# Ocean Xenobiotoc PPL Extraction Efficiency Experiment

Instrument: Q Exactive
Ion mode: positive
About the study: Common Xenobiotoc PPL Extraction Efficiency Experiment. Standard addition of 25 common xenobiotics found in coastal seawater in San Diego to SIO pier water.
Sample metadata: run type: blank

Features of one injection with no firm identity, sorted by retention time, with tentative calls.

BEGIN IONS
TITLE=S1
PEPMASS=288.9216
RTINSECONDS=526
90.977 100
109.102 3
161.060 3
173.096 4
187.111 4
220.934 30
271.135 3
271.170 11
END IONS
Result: Likely inorganic or metal-containing ion. A better scan would help confirm this.

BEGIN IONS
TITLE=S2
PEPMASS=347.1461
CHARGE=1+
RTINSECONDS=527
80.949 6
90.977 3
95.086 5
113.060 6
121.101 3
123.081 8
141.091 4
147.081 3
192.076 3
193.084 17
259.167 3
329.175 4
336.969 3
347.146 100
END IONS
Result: Best ion formula, uncertain: C17H24NaO6+.
Peaks:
95.086: C7H11+
113.060: C6H9O2+
121.101: C9H13+
141.091: C8H13O2+
147.081: C10H11O+
193.084: C9H14NaO3+ loss of C8H10O3
259.167: C15H24NaO2+ loss of C2O4
347.146: precursor

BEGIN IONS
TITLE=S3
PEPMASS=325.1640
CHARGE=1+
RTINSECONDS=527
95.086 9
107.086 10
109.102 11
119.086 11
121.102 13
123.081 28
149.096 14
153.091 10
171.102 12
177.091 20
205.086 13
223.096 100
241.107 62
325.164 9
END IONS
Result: Likely formula C17H24O6 ([M+H]+, ion C17H25O6+).
Peaks:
95.086: C7H11+
107.086: C8H11+
109.102: C8H13+
119.086: C9H11+
121.102: C9H13+
149.096: C10H13O+ loss of C7H12O5
153.091: C9H13O2+ loss of C8H12O4
171.102: C9H15O3+ loss of C8H10O3
177.091: C11H13O2+ loss of C6H12O4
205.086: C12H13O3+ loss of C5H12O3
223.096: C12H15O4+ loss of C5H10O2
241.107: C12H17O5+ loss of C5H8O
325.164: precursor

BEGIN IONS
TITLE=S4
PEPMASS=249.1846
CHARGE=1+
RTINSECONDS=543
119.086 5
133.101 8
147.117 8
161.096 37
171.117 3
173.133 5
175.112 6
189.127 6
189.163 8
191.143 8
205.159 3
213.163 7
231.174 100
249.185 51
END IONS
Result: Likely formula C16H24O2 ([M+H]+, ion C16H25O2+).
Peaks:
119.086: C9H11+ loss of C7H14O2
133.101: C10H13+ loss of C6H12O2
147.117: C11H15+ loss of C5H10O2
161.096: C11H13O+ loss of C5H12O
173.133: C13H17+ loss of C3H8O2
175.112: C12H15O+ loss of C4H10O
189.127: C13H17O+ loss of C3H8O
191.143: C13H19O+ loss of C3H6O
213.163: C16H21+ loss of 2 H2O
231.174: C16H23O+ loss of H2O
249.185: precursor

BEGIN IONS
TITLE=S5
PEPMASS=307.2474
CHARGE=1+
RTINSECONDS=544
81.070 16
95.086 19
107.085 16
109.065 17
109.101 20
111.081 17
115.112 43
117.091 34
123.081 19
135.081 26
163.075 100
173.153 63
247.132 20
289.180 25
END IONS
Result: Likely formula C16H34O5 ([M+H]+, ion C16H35O5+).
Peaks:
81.070: C6H9+
95.086: C7H11+
107.085: C8H11+
109.065: C7H9O+ loss of C9H26O4
109.101: C8H13+ loss of C8H22O5
111.081: C7H11O+ loss of C9H24O4
115.112: C7H15O+ loss of C9H20O4
117.091: C6H13O2+ loss of C10H22O3
135.081: C9H11O+ loss of C7H24O4
173.153: C10H21O2+ loss of C6H14O3
Structure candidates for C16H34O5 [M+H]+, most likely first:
11% CCCCOCC(C)OCC(C)OCC(C)OCC(C)O
5% 2-[2-[2-(2-butoxypropoxy)propoxy]propoxy]propan-1-ol, CCCCOC(C)COC(C)COC(C)COC(C)CO
84% something else

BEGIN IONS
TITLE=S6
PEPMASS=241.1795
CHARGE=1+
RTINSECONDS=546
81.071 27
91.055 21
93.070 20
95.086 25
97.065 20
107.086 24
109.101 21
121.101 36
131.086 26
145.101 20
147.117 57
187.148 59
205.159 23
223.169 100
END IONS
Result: A weak lead: FA 14:2;O, C14H24O3, [M+H]+.
Peaks:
81.071: C6H9+ loss of C8H16O3
91.055: C7H7+ loss of C7H18O3
93.070: C7H9+ loss of C7H16O3
95.086: C7H11+ loss of C7H14O3
97.065: C6H9O+ loss of C8H16O2
107.086: C8H11+ loss of C6H14O3
109.101: C8H13+ loss of C6H12O3
121.101: C9H13+ loss of C5H12O3
131.086: C10H11+ loss of C4H14O3
145.101: C11H13+ loss of C3H12O3
147.117: C11H15+ loss of C3H10O3
187.148: C14H19+ loss of 3 H2O
205.159: C14H21O+ loss of 2 H2O
223.169: C14H23O2+ loss of H2O

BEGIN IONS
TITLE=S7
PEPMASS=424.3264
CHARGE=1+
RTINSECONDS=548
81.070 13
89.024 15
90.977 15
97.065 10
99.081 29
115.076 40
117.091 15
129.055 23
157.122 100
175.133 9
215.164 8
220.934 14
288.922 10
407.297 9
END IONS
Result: [M+NH4]+ of C21H42O7; best candidate, uncertain: C=CCOCC(C)OCC(C)OCC(C)OCC(C)OCC(C)OCC(C)O. Class: Organooxygen compounds.
Peaks:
81.070: C6H9+
89.024: C3H5O3+
97.065: C6H9O+
99.081: C6H11O+
115.076: C6H11O2+
117.091: C6H13O2+
129.055: C6H9O3+
157.122: C9H17O2+
175.133: C9H19O3+
215.164: C12H23O3+
Structure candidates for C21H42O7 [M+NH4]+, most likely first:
60% C=CCOCC(C)OCC(C)OCC(C)OCC(C)OCC(C)OCC(C)O
40% something else

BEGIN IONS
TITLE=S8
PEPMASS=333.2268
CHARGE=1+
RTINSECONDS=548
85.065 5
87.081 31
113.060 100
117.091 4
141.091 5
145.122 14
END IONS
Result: Likely formula C17H32O6 ([M+H]+, ion C17H33O6+).
Peaks:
85.065: C5H9O+
87.081: C5H11O+
113.060: C6H9O2+
141.091: C8H13O2+ loss of C9H20O4
145.122: C8H17O2+ loss of C9H16O4
Structure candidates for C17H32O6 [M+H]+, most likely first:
9% C=CC(=O)OC(C)COC(C)COC(C)COC(C)COCC
3% C=CC(=O)OCCCOCCCOCCCOCCCOCC (in silico)
88% something else

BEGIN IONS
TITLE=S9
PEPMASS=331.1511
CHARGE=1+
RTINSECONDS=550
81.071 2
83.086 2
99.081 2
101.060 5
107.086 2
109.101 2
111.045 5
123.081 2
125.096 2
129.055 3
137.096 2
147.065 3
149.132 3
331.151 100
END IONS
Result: Best ion formula, uncertain: C17H24NaO5+.
Peaks:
81.071: C6H9+
83.086: C6H11+
99.081: C6H11O+
101.060: C5H9O2+
107.086: C8H11+
109.101: C8H13+
111.045: C6H7O2+
125.096: C8H13O+
129.055: C6H9O3+
137.096: C9H13O+ loss of C8H11NaO4
147.065: C6H11O4+ loss of C11H13NaO
149.132: C11H17+ loss of C6H7NaO5
331.151: precursor

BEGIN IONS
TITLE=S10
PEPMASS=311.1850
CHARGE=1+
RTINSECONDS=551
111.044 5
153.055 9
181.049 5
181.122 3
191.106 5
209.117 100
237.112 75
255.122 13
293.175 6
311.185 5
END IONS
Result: Likely formula C17H26O5 ([M+H]+, ion C17H27O5+).
Peaks:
111.044: C6H7O2+
153.055: C8H9O3+ loss of C9H18O2
181.049: C9H9O4+ loss of C8H18O
191.106: C12H15O2+ loss of C5H12O3
209.117: C12H17O3+ loss of C5H10O2
237.112: C13H17O4+ loss of C4H10O
293.175: C17H25O4+ loss of H2O
311.185: precursor

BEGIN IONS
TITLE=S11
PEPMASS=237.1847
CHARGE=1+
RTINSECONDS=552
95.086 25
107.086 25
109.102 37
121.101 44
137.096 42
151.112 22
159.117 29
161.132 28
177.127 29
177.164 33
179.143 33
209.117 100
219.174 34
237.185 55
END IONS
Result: Ion formula C15H25O2+; adduct and structure open. Class: Prenol lipids.
Peaks:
95.086: C7H11+ loss of C8H14O2
107.086: C8H11+ loss of C7H14O2
109.102: C8H13+ loss of C7H12O2
121.101: C9H13+ loss of C6H12O2
137.096: C9H13O+ loss of C6H12O
151.112: C10H15O+ loss of C5H10O
159.117: C12H15+ loss of C3H10O2
161.132: C12H17+ loss of C3H8O2
177.127: C12H17O+ loss of C3H8O
177.164: C13H21+ loss of C2H4O2
179.143: C12H19O+ loss of C3H6O
237.185: precursor

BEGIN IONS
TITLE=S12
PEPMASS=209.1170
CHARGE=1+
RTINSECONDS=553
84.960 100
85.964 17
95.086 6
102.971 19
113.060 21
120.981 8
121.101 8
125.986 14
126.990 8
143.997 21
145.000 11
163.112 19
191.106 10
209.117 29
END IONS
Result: Best ion formula, uncertain: C12H17O3+. A better scan would help confirm this. Much of the strong signal is not assigned to this ion.

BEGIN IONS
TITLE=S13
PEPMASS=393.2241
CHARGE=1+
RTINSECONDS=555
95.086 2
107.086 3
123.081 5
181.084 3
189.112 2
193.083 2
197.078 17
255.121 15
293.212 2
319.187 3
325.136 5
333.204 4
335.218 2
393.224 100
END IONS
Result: Best ion formula, uncertain: C20H34NaO6+.
Peaks:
95.086: C7H11+
107.086: C8H11+
181.084: C8H14NaO3+
189.112: C9H17O4+
193.083: C9H14NaO3+
197.078: C8H14NaO4+ loss of C12H20O2
255.121: C11H20NaO5+ loss of C9H14O
293.212: C18H29O3+ loss of C2H5NaO3
333.204: C18H30NaO4+ loss of C2H4O2
393.224: precursor

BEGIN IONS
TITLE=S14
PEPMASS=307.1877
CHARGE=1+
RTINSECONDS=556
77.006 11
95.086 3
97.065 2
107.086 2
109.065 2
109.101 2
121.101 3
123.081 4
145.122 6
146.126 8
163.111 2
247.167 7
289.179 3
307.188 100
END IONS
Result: Ion formula C16H28NaO4+; adduct and structure open. This ion alone may not settle the call.
Peaks:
95.086: C7H11+
97.065: C6H9O+
107.086: C8H11+
109.065: C7H9O+ loss of C9H19NaO3
109.101: C8H13+ loss of C8H15NaO4
121.101: C9H13+ loss of C7H15NaO4
145.122: C8H17O2+ loss of C8H11NaO2
163.111: C11H15O+ loss of C5H13NaO3
247.167: C14H24NaO2+ loss of C2H4O2
289.179: C16H26NaO3+ loss of H2O
307.188: precursor

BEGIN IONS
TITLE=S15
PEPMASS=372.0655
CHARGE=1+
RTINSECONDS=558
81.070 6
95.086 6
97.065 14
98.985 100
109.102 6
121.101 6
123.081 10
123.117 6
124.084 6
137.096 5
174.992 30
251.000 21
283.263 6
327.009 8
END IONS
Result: Best ion formula, uncertain: C11H26Cl3NO4P+.

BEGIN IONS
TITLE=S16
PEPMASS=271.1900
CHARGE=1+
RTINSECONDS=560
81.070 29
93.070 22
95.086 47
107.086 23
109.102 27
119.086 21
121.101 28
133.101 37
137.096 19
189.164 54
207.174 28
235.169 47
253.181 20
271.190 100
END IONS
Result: Likely formula C15H26O4 ([M+H]+, ion C15H27O4+). Class: Fatty Acyls.
Peaks:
81.070: C6H9+ loss of C9H18O4
93.070: C7H9+ loss of C8H18O4
95.086: C7H11+ loss of C8H16O4
107.086: C8H11+ loss of C7H16O4
109.102: C8H13+ loss of C7H14O4
119.086: C9H11+ loss of C6H16O4
121.101: C9H13+ loss of C6H14O4
133.101: C10H13+ loss of C5H14O4
137.096: C9H13O+ loss of C6H14O3
189.164: C14H21+ loss of CH6O4
207.174: C14H23O+ loss of CH2O2 + H2O
235.169: C15H23O2+ loss of 2 H2O
253.181: C15H25O3+ loss of H2O
271.190: precursor

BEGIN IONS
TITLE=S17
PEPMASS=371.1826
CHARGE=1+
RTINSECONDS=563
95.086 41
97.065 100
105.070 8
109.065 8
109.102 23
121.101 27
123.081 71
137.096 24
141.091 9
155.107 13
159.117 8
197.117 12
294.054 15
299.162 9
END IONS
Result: Likely formula C20H28O5 ([M+Na]+, ion C20H28NaO5+).
Peaks:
95.086: C7H11+
97.065: C6H9O+
105.070: C8H9+
109.065: C7H9O+
109.102: C8H13+
121.101: C9H13+
137.096: C9H13O+
141.091: C8H13O2+
155.107: C9H15O2+
159.117: C12H15+
197.117: C11H17O3+ loss of C9H11NaO2
299.162: C17H24NaO3+ loss of C3H4O2

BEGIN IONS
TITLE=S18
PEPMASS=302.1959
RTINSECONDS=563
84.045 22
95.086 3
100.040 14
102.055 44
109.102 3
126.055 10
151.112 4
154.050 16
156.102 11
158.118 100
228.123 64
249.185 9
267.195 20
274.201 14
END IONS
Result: Likely formula C15H27NO5 ([M+H]+, ion C15H28NO5+).
Peaks:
84.045: C4H6NO+
100.040: C4H6NO2+
102.055: C4H8NO2+
126.055: C6H8NO2+ loss of C9H20O3
151.112: C10H15O+ loss of C5H13NO4
154.050: C7H8NO3+ loss of C8H20O2
156.102: C8H14NO2+ loss of C7H14O3
158.118: C8H16NO2+ loss of C7H12O3
228.123: C11H18NO4+ loss of C4H10O

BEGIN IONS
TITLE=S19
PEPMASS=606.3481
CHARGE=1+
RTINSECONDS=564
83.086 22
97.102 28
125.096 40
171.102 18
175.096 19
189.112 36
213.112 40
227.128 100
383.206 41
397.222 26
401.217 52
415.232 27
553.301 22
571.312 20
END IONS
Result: Best ion formula, uncertain: C29H52NO12+.
Peaks:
83.086: C6H11+
97.102: C7H13+
125.096: C8H13O+
171.102: C9H15O3+
175.096: C8H15O4+
189.112: C9H17O4+
213.112: C11H17O4+
227.128: C12H19O4+
383.206: C20H31O7+
397.222: C21H33O7+
401.217: C20H33O8+
553.301: C29H45O10+ loss of 2 H2O + NH3
571.312: C29H47O11+ loss of H2O + NH3

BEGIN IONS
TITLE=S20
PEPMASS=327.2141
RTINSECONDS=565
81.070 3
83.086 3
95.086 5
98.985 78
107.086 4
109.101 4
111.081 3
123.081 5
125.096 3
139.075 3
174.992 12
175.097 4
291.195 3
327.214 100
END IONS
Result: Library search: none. Ranked ion formulas (unconfirmed): C16H32NaO5+ (88% of fragment height). Small ions: 95.086 C7H11+.

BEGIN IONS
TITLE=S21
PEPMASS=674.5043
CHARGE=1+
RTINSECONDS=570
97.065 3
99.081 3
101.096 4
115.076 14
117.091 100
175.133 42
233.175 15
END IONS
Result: [M+NH4]+ of C33H68O12, probably PPG (11), CC(O)COC(C)COC(C)COC(C)COC(C)COC(C)COC(C)COC(C)COC(C)COC(C)COC(C)CO. Class: Organooxygen compounds.
Peaks:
101.096: C6H13O+
115.076: C6H11O2+
117.091: C6H13O2+
175.133: C9H19O3+
233.175: C12H25O4+
Structure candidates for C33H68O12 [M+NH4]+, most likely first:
71% PPG (11), CC(O)COC(C)COC(C)COC(C)COC(C)COC(C)COC(C)COC(C)COC(C)COC(C)COC(C)CO
29% something else

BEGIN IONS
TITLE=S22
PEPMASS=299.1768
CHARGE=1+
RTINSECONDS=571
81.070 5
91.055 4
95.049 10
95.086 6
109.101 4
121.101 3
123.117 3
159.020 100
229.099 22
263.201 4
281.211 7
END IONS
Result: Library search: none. Ranked ion formulas (unconfirmed): C16H28O3P+ (81% of fragment height). Small ions: 95.086 C7H11+, 95.049 C6H7O+.

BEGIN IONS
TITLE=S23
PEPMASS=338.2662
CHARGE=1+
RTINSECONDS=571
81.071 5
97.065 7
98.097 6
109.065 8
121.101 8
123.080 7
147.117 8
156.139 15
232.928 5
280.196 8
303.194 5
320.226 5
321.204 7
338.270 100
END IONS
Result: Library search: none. Formula: undetermined. Small ions: 156.139 C9H18NO+, 121.101 C9H13+, 109.065 C7H9O+, 98.097 C6H12N+, 97.065 C6H9O+, 81.071 C6H9+.

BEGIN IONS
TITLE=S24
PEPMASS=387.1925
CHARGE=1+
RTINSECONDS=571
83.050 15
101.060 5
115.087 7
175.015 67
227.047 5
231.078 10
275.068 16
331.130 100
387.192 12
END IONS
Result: Best ion formula, uncertain: C21H27N2O5+.
Peaks:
83.050: C5H7O+
101.060: C5H9O2+
115.087: C5H11N2O+
227.047: C12H7N2O3+ loss of C9H20O2
231.078: C12H11N2O3+ loss of C9H16O2
275.068: C13H11N2O5+ loss of C8H16
331.130: C17H19N2O5+ loss of C4H8
387.192: precursor

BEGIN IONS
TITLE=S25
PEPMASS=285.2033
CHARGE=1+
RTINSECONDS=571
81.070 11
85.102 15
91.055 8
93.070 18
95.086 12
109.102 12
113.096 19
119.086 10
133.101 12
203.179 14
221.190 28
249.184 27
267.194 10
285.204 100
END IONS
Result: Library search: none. Formula: undetermined. Neutral losses: H2O to 267.194. Small ions: 85.102 C6H13+, 81.070 C6H9+.

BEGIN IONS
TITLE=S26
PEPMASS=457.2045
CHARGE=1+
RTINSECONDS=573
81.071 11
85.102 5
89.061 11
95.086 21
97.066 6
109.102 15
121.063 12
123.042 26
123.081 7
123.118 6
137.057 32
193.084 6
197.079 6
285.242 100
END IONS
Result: Likely formula C20H34O10 ([M+Na]+, ion C20H34NaO10+). A better scan would help confirm this.
Peaks:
81.071: C6H9+
85.102: C6H13+
89.061: C4H9O2+
95.086: C7H11+
97.066: C6H9O+
109.102: C8H13+
121.063: C6H10NaO+
123.042: C5H8NaO2+
123.118: C9H15+
137.057: C6H10NaO2+
193.084: C9H14NaO3+
197.079: C8H14NaO4+
285.242: C17H33O3+ loss of C3HNaO7

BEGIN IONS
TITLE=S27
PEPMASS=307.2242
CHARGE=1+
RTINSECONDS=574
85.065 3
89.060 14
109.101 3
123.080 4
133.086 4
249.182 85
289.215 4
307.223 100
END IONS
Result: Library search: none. Ranked ion formulas (unconfirmed): C17H32NaO3+ (86% of fragment height). Small ions: 89.060 C4H9O2+.

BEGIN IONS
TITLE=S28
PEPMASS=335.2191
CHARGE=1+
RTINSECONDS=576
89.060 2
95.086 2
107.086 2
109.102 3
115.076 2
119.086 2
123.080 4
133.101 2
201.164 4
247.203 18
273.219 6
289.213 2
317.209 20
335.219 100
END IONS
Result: Likely formula C18H32O4 ([M+Na]+, ion C18H32NaO4+).
Peaks:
95.086: C7H11+
107.086: C8H11+
109.102: C8H13+
115.076: C6H11O2+
119.086: C9H11+
133.101: C10H13+
201.164: C15H21+ loss of C3H11NaO4
247.203: C15H28NaO+ loss of C3H4O3
273.219: C17H30NaO+ loss of CH2O3
317.209: C18H30NaO3+ loss of H2O
335.219: precursor

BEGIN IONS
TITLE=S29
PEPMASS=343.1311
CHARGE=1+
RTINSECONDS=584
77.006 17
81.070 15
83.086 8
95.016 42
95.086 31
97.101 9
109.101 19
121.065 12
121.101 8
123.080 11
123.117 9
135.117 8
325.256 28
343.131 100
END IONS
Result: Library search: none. Formula: undetermined. Small ions: 135.117 C10H15+, 123.117 C9H15+, 121.065 C8H9O+, 109.101 C8H13+, 97.101 C7H13+, 95.086 C7H11+, 83.086 C6H11+, 81.070 C6H9+.
